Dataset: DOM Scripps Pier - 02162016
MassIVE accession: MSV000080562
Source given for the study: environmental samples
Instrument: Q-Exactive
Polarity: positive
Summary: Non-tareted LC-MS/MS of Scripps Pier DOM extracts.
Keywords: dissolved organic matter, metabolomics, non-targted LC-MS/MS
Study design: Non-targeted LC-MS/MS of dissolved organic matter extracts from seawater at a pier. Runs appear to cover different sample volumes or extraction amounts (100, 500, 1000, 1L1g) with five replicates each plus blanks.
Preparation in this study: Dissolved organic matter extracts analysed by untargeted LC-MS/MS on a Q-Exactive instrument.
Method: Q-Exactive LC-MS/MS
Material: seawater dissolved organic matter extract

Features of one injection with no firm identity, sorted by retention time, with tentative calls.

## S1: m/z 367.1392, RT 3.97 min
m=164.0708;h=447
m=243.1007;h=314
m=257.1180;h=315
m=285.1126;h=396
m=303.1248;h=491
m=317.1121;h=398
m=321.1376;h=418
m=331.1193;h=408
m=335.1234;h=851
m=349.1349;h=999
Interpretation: Losses from the precursor: 2 H2O to 331.1193.

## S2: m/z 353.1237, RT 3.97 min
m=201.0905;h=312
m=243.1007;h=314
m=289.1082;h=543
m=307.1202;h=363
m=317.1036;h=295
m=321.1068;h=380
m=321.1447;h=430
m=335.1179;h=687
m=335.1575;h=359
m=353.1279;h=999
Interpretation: Losses from the precursor: 2 H2O to 317.1036, CH2O2 + H2O to 289.1082.

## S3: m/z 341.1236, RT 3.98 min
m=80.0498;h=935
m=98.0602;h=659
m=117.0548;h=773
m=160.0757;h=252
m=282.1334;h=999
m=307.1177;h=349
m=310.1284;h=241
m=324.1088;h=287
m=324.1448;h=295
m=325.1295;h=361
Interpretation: Best ion formula, uncertain: C16H21O8+. This scan alone may not settle the call. Much of the strong signal is not assigned to this ion.
